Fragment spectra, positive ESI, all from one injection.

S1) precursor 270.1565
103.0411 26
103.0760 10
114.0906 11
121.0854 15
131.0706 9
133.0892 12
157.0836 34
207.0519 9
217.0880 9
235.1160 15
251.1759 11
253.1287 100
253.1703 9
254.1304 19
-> Precursor loses NH3 to 253.1287. Fragments with one fitting formula: 121.0854 C5H13O3+, 103.0760 C5H11O2+. Observed at 81 s.

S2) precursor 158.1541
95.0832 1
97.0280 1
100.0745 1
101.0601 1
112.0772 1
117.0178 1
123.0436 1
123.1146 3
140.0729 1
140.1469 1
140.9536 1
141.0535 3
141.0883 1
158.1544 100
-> Best ion formula, uncertain: C9H20NO+. The call may need more than this one scan. Observed at 48 s.

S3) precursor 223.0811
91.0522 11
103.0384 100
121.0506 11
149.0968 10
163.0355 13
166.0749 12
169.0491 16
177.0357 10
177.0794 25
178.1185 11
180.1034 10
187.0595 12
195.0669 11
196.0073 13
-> Likely formula C8H14O7 ([M+H]+, ion C8H15O7+). Observed at 57 s.
Peak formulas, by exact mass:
103.0384: C4H7O3+ (C4H8O4 lost)
121.0506: C4H9O4+ (C4H6O3 lost)
169.0491: C8H9O4+ (3 H2O lost)
187.0595: C8H11O5+ (2 H2O lost)

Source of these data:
MS platform: maXis
Run type: blank
Title: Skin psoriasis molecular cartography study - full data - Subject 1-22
Tags: Skin, Psoriasis
